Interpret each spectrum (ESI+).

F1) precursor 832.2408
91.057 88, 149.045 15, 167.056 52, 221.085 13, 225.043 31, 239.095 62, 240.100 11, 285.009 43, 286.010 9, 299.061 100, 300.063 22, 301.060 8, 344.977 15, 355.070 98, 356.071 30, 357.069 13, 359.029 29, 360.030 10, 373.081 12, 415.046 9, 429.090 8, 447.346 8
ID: Likely siloxane background ion. Elutes at 6.5 min.

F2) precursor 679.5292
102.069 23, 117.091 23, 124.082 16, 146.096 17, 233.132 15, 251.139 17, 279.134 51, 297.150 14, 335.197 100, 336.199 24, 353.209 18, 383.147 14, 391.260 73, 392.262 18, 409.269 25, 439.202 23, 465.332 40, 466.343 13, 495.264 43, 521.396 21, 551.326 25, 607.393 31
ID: Not annotated. Elutes at 6.3 min.

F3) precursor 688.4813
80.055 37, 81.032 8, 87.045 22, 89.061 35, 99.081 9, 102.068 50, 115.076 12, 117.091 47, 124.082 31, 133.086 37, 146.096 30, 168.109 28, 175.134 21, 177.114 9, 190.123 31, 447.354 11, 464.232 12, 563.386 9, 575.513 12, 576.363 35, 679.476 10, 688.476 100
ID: No confident match or formula. Elutes at 6.5 min.

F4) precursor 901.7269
81.070 52 C6H9+, 83.086 10 C6H11+, 87.045 17 C4H7O2+, 89.060 11, 93.071 10 C7H9+, 95.086 39 C7H11+, 97.102 10 C7H13+, 102.069 27, 109.102 17, 117.092 26, 121.102 8, 123.118 9 C9H15+, 124.082 8, 133.087 17, 168.109 9, 175.135 15, 226.954 9, 603.533 72, 604.545 20, 621.489 36, 622.499 11 C41H66O4+•, 901.725 100 C57H98NaO6+ (precursor)
ID: Best ion formula, uncertain: C57H98NaO6+. Elutes at 6.6 min.

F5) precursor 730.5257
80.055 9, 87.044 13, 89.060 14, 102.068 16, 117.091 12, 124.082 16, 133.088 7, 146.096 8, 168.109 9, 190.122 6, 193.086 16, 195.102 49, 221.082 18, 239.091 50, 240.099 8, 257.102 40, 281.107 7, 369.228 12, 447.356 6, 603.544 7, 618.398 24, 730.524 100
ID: Unknown. Elutes at 6.5 min.

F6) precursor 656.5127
80.055 9, 89.061 22, 102.068 5, 115.076 5 C6H11O2+, 117.092 6 C6H13O2+, 124.081 9, 133.088 9, 146.095 6, 149.060 49 C9H9O2+, 153.105 5, 173.790 5, 177.057 10, 190.123 16 C12H16NO+, 195.067 6, 221.048 24, 233.178 5, 239.055 100 C11H11O6+, 240.060 14, 295.118 33 C15H19O6+, 313.133 9, 369.196 7, 447.356 7
ID: Best ion formula, uncertain: C37H70NO8+. A better scan would help confirm this. Elutes at 6.4 min.

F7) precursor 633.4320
90.977 6, 105.035 4 C7H5O+, 129.989 17 C4H2O5+•, 158.965 11, 163.000 13 C6H4NaO4+, 194.123 4, 197.772 4, 226.955 14, 394.269 3, 422.007 4, 436.253 3, 447.367 4 C25H51O6+, 521.310 31 C27H46NaO8+, 522.320 7 C27H47NaO8+•, 523.334 5, 563.201 4, 633.434 100 C35H62NaO8+ (precursor)
ID: Best ion formula, uncertain: C35H62NaO8+. A better scan would help confirm this. Elutes at 6.5 min.
Possible structures for C35H62O8 [M+Na]+ (probability): CCCCCCCCCCC(O)C1CCC(C(O)CCC(O)C2CCC(CCCCCC(O)CC3=CC(C)OC3=O)O2)O1 (0.07); CC=C(C)C(=O)OC(CC(=O)OCCCCCCCC)(CC(=O)OCCCCCCCC)C(=O)OCCCCCCCC (in silico) (0.03); other (0.90)

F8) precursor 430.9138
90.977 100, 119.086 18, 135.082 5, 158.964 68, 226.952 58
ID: Likely inorganic or metal-containing ion. Elutes at 6.7 min.

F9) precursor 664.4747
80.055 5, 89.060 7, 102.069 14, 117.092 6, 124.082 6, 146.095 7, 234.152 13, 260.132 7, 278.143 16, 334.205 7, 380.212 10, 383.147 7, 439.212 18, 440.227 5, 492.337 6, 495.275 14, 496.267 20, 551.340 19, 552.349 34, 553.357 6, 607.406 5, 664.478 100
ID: No confident match or formula. Elutes at 6.4 min.

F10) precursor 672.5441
80.055 11, 87.045 18 C4H7O2+, 89.061 18, 102.069 21, 117.092 30, 124.082 31, 129.989 28 C4H2O5+•, 133.088 21, 146.094 37, 158.966 7, 163.000 8, 168.109 22, 175.135 11 C12H17N+•, 177.114 9, 190.122 11 C12H16NO+, 195.067 10 C13H9NO+•, 211.063 19, 213.076 100 C10H13O5+, 214.082 10, 226.954 17, 231.090 8, 265.966 32
ID: Best ion formula, uncertain: C38H74NO8+. The call may need more than this one scan. Elutes at 6.7 min.

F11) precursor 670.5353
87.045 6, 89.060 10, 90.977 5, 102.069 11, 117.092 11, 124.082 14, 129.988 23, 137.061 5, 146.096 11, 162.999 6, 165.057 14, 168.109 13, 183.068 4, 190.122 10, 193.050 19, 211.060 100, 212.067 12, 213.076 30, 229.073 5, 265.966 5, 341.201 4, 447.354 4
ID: Not annotated. Elutes at 6.7 min.

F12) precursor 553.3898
263.198 5 C15H28NaO2+, 313.180 100 C15H30NaO3S+, 314.183 19, 315.178 4, 553.390 45 C30H58NaO5S+ (precursor)
ID: C30H58NaO5S+; most likely C30H58O5S as [M+Na]+. No structure assigned. Elutes at 6.6 min.
Possible structures for C30H58O5S [M+Na]+ (probability): Didodecyl 3,3'-sulphinylbispropionate, CCCCCCCCCCCCOC(=O)CC[S+]([O-])CCC(=O)OCCCCCCCCCCCC (0.37); other (0.63)

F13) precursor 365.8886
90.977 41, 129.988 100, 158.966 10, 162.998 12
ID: Likely inorganic or metal-containing ion. Elutes at 6.4 min.

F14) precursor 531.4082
85.102 14 C6H13+, 90.977 29, 97.101 10 C7H13+, 105.001 100 C3H5O2S+, 106.997 5 C2H3O5+, 111.117 6 C8H15+, 123.013 7, 158.964 21, 226.951 20, 345.210 7 C18H33O4S+, 447.355 5
ID: Likely CCCCCCCCCCCCOC(=O)CCSCCC(=O)OCCCCCCC(O)CCCCC or a close isomer (C30H58O5S, [M+H]+). Elutes at 6.7 min.
Possible structures for C30H58O5S [M+H]+ (probability): Didodecyl 3,3'-sulphinylbispropionate, CCCCCCCCCCCCOC(=O)CC[S+]([O-])CCC(=O)OCCCCCCCCCCCC (0.20); CCCCCCCCCCCCOC(=O)CCSCC(O)C(=O)OCCCCCCCCCCCC (0.07); CCCCCCCCCCCCOC(=O)CCSCCC(=O)OCCCCCCCCCCCCO (in silico) (0.06); CCCCCCCCCCCCOC(=O)CCSCCC(=O)OCCCCCCC(O)CCCCC (0.05); other (0.62)

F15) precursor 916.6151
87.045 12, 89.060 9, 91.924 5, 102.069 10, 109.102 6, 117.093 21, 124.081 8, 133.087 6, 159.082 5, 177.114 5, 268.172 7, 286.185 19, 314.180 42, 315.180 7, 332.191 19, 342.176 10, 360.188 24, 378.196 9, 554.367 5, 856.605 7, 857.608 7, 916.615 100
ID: Unknown. Elutes at 6.5 min.

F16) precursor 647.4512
121.066 3 C8H9O+, 190.122 7, 193.050 5 C10H9O4+, 211.060 16 C10H11O5+, 213.077 7 C10H13O5+, 245.118 5 C15H17O3+, 286.148 10, 304.154 9, 322.171 4, 350.167 3, 363.185 4, 423.207 4, 462.292 4, 474.307 4, 475.304 10 C26H44NaO6+, 490.362 4, 518.359 3 C29H51NaO6+•, 535.325 15 C28H48NaO8+, 536.329 6, 587.432 9, 589.455 3, 647.450 100 C36H64NaO8+ (precursor)
ID: C36H64NaO8+; most likely C36H64O8 as [M+Na]+. No structure assigned. A better scan would help confirm this. Elutes at 6.7 min.

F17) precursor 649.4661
121.065 3 C8H9O+, 139.077 3, 149.060 6 C9H9O2+, 167.073 6, 177.055 4 C10H9O3+, 185.081 3 C9H13O4+, 190.125 3, 195.066 8 C10H11O4+, 213.076 34 C10H13O5+, 214.079 4, 286.144 4, 304.157 2, 305.176 3 C18H25O4+, 365.194 4 C18H30NaO6+, 425.223 2, 477.319 9 C26H46NaO6+, 478.321 4, 537.339 7 C28H50NaO8+, 538.353 3, 589.445 9 C34H62NaO6+ loss of C2H4O2, 590.452 5, 649.465 100 C36H66NaO8+ (precursor)
ID: C36H66NaO8+; most likely C36H66O8 as [M+Na]+. No structure assigned. A better scan would help confirm this. Elutes at 6.7 min.

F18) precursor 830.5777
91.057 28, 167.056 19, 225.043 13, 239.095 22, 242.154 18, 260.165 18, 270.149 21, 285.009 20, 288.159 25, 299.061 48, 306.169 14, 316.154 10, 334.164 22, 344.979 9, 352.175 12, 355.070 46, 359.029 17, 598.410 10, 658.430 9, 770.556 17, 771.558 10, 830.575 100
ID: Neutral losses: C2H4O2 to 770.556. Elutes at 6.6 min.

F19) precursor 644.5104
121.065 5 C8H9O+, 139.075 5 C8H11O2+, 149.060 9 C9H9O2+, 167.071 10 C9H11O3+, 177.055 6 C10H9O3+, 185.081 5 C9H13O4+, 195.065 13 C10H11O4+, 211.060 5 C10H11O5+, 213.076 100 C10H13O5+, 214.079 11, 231.087 12 C10H15O6+, 237.080 5
ID: C36H70NO8+; most likely C36H66O8 as [M+NH4]+. No structure assigned. Elutes at 6.7 min.

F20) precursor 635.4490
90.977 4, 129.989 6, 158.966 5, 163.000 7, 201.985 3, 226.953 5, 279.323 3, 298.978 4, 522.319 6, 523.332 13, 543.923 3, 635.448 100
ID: Best ion formula, uncertain: C35H64NaO8+. A better scan would help confirm this. Elutes at 6.5 min.

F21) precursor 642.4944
121.065 10 C8H9O+, 137.061 9, 149.060 6 C9H9O2+, 151.039 4 C8H7O3+, 165.055 16 C9H9O3+, 167.070 4 C9H11O3+, 183.068 8, 193.050 25 C10H9O4+, 195.066 5 C10H11O4+, 211.060 100 C10H11O5+, 212.064 13, 213.076 26 C10H13O5+, 229.071 9 C10H13O6+, 237.080 16
ID: [M+NH4]+ of C36H64O8; a weak lead is 4,6-bis(tridecoxycarbonyl)cyclohexane-1,3-dicarboxylic acid, CCCCCCCCCCCCCOC(=O)C1CC(C(=O)OCCCCCCCCCCCCC)C(C(=O)O)CC1C(=O)O or something close to it. Class: Carboxylic acids and derivatives. Elutes at 6.7 min.

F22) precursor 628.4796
115.039 6 C5H7O3+, 125.023 12 C6H5O3+, 149.060 86 C9H9O2+, 150.063 7, 167.070 9 C9H11O3+, 169.052 5, 177.055 20 C10H9O3+, 193.050 15 C10H9O4+, 195.065 20 C10H11O4+, 211.064 5, 221.045 45 C11H9O5+, 222.051 5, 223.062 7, 239.033 6, 239.055 100 C11H11O6+, 240.058 15, 241.070 13 C11H13O6+, 257.070 5, 295.117 29 C15H19O6+, 296.125 5, 313.128 15 C15H21O7+, 447.348 6
ID: Best ion formula, uncertain: C35H66NO8+. Elutes at 6.4 min.

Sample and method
Source: Zea mays
Mass spectrometer: Q-Exactive
Preparation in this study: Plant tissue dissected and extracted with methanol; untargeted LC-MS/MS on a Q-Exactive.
Extract: methanol
Treatment: untreated control
Material: corn plant tissue
Project: Corn-Bacillus Interaction V
